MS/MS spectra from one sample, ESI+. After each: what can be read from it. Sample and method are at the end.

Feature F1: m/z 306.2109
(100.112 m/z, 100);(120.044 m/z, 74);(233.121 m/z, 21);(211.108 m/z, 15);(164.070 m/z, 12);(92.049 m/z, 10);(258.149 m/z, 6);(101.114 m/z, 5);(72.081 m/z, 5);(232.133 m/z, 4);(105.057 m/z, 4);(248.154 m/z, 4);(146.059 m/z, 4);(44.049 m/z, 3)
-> Low-mass fragments fit 100.112 C6H14N+, 92.049 C6H6N+. It comes off at 7.2 min.

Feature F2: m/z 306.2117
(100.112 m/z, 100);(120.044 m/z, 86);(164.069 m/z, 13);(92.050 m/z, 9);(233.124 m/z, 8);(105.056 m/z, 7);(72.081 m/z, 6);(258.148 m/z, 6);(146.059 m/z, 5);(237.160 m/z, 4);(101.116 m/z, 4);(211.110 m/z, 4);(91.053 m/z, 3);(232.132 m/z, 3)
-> Low-mass fragments fit 100.112 C6H14N+, 72.081 C4H10N+. It comes off at 7.2 min.

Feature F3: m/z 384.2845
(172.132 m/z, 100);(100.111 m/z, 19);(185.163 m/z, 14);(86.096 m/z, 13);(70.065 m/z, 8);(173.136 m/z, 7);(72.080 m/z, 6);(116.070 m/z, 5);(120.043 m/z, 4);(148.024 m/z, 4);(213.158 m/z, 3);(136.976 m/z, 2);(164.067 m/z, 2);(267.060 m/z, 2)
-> Ion C20H38N3O4+, likely [M+H]+ of C20H37N3O4; structure open. Likely class: Carboxylic acids and derivatives. It comes off at 7.1 min.
Peak assignments: 70.065 = C4H8N+; 72.080 = C4H10N+; 86.096 = C5H12N+; 100.111 = C6H14N+; 116.070 = C5H10NO2+; 172.132 = C9H18NO2+; 185.163 = C10H21N2O+ (C10H17NO3 lost)

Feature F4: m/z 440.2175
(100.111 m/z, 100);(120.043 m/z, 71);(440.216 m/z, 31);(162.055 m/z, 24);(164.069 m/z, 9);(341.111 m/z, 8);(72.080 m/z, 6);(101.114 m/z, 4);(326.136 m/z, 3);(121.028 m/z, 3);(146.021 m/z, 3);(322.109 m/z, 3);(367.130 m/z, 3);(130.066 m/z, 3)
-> Ranked ion formulas (unconfirmed): C22H35NO6P+ (92% of fragment height). Low-mass fragments fit 100.111 C6H14N+, 72.080 C4H10N+. It comes off at 7.0 min.

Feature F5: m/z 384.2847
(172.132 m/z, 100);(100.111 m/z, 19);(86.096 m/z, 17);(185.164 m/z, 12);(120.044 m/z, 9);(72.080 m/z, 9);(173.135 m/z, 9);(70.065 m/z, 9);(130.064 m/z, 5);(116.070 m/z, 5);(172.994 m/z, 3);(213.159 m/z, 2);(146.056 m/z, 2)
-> Ion C20H38N3O4+, likely [M+H]+ of C20H37N3O4; structure open. Likely class: Carboxylic acids and derivatives. It comes off at 7.2 min.
Peak assignments: 70.065 = C4H8N+; 72.080 = C4H10N+; 86.096 = C5H12N+; 100.111 = C6H14N+; 116.070 = C5H10NO2+; 130.064 = C9H8N+; 172.132 = C9H18NO2+; 185.164 = C10H21N2O+ (C10H17NO3 lost)

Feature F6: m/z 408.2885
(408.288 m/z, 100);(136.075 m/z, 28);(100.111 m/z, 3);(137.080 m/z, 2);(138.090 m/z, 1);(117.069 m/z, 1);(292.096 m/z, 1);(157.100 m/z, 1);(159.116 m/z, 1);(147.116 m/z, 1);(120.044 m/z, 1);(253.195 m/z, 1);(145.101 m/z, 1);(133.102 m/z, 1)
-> Ranked ion formulas (unconfirmed): C27H38NO2+ (83% of fragment height). Top candidate: [M+H]+ of C27H37NO2. Under C27H38NO2+: fragment formulas: 138.090 C8H12NO+, 136.075 C8H10NO+, 117.069 C9H9+, 100.111 C6H14N+. It comes off at 7.2 min.

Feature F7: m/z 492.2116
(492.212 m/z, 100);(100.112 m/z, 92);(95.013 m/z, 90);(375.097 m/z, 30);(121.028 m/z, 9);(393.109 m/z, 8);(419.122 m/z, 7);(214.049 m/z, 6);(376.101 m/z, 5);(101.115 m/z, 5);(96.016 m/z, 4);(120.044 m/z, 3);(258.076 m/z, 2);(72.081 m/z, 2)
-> Low-mass fragments fit 100.112 C6H14N+, 95.013 C5H3O2+. It comes off at 7.4 min.

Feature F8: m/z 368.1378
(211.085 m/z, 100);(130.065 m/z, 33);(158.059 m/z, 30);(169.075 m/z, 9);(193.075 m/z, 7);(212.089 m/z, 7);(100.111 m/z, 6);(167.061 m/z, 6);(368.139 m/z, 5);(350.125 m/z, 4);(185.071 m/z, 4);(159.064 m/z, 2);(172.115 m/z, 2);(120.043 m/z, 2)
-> Low-mass fragments fit 130.065 C9H8N+, 100.111 C6H14N+. Commonly read as 130.065 (indole methylene), though other structures fit. It comes off at 7.3 min.

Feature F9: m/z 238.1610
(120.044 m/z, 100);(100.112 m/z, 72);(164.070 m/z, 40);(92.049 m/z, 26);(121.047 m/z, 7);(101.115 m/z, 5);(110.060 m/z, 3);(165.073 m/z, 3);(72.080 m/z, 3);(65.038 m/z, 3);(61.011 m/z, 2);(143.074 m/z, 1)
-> Likely Procaine, CCN(CC)CCOC(=O)c1ccc(N)cc1 (C13H20N2O2, [M+H]+). Likely class: Benzene and substituted derivatives. The selected precursor is its M+1 isotope peak. It comes off at 7.1 min.

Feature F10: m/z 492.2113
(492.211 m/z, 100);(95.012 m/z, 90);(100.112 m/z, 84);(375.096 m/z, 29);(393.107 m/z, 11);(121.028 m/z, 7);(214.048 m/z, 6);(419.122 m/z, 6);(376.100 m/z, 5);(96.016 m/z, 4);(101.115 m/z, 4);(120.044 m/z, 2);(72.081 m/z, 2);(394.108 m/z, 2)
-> Low-mass fragments fit 100.112 C6H14N+, 95.012 C5H3O2+. It comes off at 7.4 min.

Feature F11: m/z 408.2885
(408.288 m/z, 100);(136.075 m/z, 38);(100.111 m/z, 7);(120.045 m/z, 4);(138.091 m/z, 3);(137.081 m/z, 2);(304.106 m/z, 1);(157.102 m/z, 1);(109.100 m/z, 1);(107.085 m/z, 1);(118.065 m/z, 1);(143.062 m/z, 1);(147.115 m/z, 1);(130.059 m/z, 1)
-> Low-mass fragments fit 138.091 C8H12NO+, 100.111 C6H14N+. It comes off at 7.2 min.

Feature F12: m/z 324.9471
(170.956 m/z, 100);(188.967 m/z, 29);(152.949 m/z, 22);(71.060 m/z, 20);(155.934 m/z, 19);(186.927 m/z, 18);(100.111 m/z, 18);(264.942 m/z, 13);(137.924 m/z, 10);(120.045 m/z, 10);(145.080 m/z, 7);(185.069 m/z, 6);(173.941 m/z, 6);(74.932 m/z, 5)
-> Reads as inorganic or metal-containing ion. It comes off at 7.2 min.

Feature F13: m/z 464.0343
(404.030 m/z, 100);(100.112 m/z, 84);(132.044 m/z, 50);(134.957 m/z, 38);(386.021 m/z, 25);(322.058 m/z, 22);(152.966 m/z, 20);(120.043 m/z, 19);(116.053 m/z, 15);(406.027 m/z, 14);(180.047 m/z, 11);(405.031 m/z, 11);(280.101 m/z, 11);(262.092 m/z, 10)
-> Low-mass fragments fit 100.112 C6H14N+. It comes off at 7.1 min.

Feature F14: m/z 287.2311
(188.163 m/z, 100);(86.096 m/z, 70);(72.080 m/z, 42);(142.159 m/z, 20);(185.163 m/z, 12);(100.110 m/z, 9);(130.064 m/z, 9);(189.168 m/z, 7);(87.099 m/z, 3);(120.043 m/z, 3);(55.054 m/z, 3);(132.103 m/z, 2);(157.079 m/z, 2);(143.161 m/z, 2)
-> Ion C15H31N2O3+, likely [M+H]+ of C15H30N2O3; structure open. Likely class: Carboxylic acids and derivatives. This scan alone may not settle the call. It comes off at 7.1 min.
Peak assignments: 72.080 = C4H10N+; 86.096 = C5H12N+; 100.110 = C6H14N+ (C9H17NO3 lost); 130.064 = C9H8N+ (C6H23NO3 lost); 142.159 = C9H20N+ (C6H11NO3 lost); 185.163 = C10H21N2O+ (C5H10O2 lost); 188.163 = C10H22NO2+ (C5H9NO lost)

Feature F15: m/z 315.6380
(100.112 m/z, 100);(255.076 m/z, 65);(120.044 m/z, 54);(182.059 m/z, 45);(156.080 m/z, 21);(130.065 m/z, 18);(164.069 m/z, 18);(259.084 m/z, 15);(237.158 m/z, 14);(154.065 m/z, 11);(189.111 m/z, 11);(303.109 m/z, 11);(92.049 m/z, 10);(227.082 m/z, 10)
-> Low-mass fragments fit 100.112 C6H14N+, 92.049 C6H6N+. It comes off at 7.0 min.

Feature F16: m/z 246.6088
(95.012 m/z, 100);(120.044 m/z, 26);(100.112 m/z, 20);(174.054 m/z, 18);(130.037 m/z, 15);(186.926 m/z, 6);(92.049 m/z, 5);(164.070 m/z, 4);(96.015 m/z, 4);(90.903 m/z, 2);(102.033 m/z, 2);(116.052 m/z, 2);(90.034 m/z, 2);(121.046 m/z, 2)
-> No confident match or formula. It comes off at 7.4 min.

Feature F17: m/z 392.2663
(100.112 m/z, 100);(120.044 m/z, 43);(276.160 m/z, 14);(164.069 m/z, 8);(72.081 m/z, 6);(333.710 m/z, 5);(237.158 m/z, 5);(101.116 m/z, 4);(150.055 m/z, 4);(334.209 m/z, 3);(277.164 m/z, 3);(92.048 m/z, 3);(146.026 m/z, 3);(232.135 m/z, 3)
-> Low-mass fragments fit 100.112 C6H14N+, 72.081 C4H10N+. It comes off at 7.3 min.

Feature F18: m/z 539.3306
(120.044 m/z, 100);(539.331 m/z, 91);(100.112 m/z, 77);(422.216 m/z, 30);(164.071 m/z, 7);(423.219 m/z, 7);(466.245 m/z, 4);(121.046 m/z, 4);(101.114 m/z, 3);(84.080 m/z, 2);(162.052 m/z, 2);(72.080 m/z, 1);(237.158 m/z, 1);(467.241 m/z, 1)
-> Ranked ion formulas (unconfirmed): C28H47N2O8+ (85% of fragment height). Low-mass fragments fit 100.112 C6H14N+. It comes off at 7.3 min.

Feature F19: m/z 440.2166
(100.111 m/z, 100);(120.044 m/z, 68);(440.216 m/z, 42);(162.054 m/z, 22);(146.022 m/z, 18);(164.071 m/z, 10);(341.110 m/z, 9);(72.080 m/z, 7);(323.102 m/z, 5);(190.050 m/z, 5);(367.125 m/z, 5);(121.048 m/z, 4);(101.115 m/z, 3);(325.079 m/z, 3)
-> Ranked ion formulas (unconfirmed): C24H30N3O5+ (97% of fragment height). Low-mass fragments fit 100.111 C6H14N+, 72.080 C4H10N+. It comes off at 7.0 min.

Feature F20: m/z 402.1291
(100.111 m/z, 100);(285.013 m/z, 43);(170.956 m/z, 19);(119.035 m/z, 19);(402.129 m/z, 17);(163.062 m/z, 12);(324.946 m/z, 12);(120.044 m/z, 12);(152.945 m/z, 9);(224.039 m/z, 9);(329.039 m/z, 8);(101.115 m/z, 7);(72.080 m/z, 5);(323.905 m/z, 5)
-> Ranked ion formulas (unconfirmed): C17H25NO8P+ (78% of fragment height). Low-mass fragments fit 100.111 C6H14N+, 72.080 C4H10N+. It comes off at 7.4 min.

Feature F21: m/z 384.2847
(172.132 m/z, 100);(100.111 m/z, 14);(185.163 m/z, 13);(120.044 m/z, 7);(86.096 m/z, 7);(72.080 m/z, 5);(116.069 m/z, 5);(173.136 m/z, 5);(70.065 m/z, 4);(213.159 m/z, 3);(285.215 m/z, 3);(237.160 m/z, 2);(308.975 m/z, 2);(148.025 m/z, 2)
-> Ion C20H38N3O4+, likely [M+H]+ of C20H37N3O4; structure open. Likely class: Carboxylic acids and derivatives. It comes off at 7.1 min.
Peak assignments: 72.080 = C4H10N+; 86.096 = C5H12N+; 100.111 = C6H14N+; 116.069 = C5H10NO2+; 172.132 = C9H18NO2+; 185.163 = C10H21N2O+ (C10H17NO3 lost)

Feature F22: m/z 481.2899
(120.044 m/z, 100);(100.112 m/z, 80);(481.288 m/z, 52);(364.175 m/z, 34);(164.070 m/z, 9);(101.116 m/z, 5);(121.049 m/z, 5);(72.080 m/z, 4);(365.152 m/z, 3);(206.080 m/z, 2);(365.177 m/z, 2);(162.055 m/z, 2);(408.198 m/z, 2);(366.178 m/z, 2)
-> Ranked ion formulas (unconfirmed): C25H41N2O7+ (88% of fragment height). Low-mass fragments fit 100.112 C6H14N+. It comes off at 6.9 min.

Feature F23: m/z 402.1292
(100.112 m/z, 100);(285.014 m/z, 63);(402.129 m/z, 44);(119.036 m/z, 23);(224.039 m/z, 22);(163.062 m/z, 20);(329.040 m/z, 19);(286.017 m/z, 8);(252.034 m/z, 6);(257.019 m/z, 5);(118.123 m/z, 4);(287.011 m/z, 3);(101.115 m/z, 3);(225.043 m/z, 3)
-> Ranked ion formulas (unconfirmed): C17H25NO8P+ (84% of fragment height). Under C17H25NO8P+: fragments: 329.040 C13H14O8P+, 285.014 C11H10O7P+, 257.019 C10H10O6P+, 100.112 C6H14N+. It comes off at 7.3 min.

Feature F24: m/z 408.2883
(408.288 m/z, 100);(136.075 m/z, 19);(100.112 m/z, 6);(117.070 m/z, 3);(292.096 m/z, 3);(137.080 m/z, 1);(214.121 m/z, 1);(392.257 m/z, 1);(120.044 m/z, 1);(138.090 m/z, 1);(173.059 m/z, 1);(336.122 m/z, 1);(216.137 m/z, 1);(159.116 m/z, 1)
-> Ranked ion formulas (unconfirmed): C27H38NO2+ (84% of fragment height). Top candidate: [M+H]+ of C27H37NO2. Under C27H38NO2+: fragments: 392.257 C26H34NO2+, 214.121 C14H16NO+, 173.059 C11H9O2+, 138.090 C8H12NO+, 136.075 C8H10NO+, 117.070 C9H9+, 100.112 C6H14N+. It comes off at 7.2 min.

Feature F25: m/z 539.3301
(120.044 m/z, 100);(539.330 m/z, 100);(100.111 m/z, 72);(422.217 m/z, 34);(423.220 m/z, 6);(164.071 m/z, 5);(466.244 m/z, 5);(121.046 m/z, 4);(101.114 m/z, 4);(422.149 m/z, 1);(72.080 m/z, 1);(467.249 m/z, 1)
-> Ranked ion formulas (unconfirmed): C28H47N2O8+ (87% of fragment height). Low-mass fragments fit 100.111 C6H14N+. It comes off at 7.3 min.

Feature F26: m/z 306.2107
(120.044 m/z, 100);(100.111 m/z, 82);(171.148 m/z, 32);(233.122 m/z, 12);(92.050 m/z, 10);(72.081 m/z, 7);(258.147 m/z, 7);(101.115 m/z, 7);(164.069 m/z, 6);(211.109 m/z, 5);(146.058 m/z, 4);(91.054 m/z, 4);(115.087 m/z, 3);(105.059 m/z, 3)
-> Low-mass fragments fit 100.111 C6H14N+, 92.050 C6H6N+, 72.081 C4H10N+. It comes off at 7.2 min.

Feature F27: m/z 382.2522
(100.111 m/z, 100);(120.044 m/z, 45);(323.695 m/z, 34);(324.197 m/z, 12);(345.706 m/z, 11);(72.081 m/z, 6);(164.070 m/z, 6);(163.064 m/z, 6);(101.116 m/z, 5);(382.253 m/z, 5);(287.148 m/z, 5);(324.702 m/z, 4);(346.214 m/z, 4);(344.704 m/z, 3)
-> Low-mass fragments fit 100.111 C6H14N+, 72.081 C4H10N+. It comes off at 7.4 min.

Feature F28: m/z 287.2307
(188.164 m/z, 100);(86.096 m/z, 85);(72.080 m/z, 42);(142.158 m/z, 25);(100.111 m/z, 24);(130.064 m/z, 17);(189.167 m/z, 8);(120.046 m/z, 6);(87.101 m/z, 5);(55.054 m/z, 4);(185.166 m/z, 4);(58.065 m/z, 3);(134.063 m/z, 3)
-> Ion C15H31N2O3+, likely [M+H]+ of C15H30N2O3; structure open. Likely class: Carboxylic acids and derivatives. This scan alone may not settle the call. It comes off at 7.1 min.
Peak assignments: 55.054 = C4H7+; 72.080 = C4H10N+; 86.096 = C5H12N+; 100.111 = C6H14N+ (C9H17NO3 lost); 130.064 = C9H8N+ (C6H23NO3 lost); 142.158 = C9H20N+ (C6H11NO3 lost); 188.164 = C10H22NO2+ (C5H9NO lost)

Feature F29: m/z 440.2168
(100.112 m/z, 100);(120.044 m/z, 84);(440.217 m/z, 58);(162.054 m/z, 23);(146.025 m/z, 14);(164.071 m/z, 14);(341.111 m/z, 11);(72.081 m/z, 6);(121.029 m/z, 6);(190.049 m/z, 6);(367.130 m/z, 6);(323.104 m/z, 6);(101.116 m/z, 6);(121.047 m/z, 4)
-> Low-mass fragments fit 100.112 C6H14N+, 72.081 C4H10N+. It comes off at 7.0 min.

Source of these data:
Instrument: ESI-qQTOF Impact II
Sample metadata: medium: A1 medium; run type: medium control
Data set: Streptomyces sp. BRA-346 ChemicalElicitation
Accession: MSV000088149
